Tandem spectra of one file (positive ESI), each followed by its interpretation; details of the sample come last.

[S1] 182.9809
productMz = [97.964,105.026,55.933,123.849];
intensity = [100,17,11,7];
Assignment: Ion formula probably C3H4ClN2O5+. (p = 0.52). RT = 2.7 min

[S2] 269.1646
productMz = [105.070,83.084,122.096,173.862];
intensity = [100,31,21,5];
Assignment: Tentatively 1,3-Diphenethylurea, O=C(NCCc1ccccc1)NCCc1ccccc1 (C17H20N2O, [M+H]+). Class: Benzene and substituted derivatives. (p = 0.68). RT = 3.4 min.
Assigned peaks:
122.096 = C8H12N+
105.070 = C8H9+
83.084 = C6H11+
Structure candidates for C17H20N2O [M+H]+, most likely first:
1,3-Diphenethylurea, O=C(NCCc1ccccc1)NCCc1ccccc1, p=0.68
not listed, p=0.32

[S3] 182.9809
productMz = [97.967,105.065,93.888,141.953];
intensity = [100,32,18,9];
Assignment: Likely inorganic or metal-containing ion. This scan alone may not settle the call. (p = 0.75). RT = 4.8 min

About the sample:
Organism or sample type: Streptomyces sp.
Mass spectrometer: 6530A Q-TOF LC/MS
Latitude and longitude as deposited: 18.06 N, 89.48 W
Strain: KL118A
Project: Mexican Actinobacterial Isolates
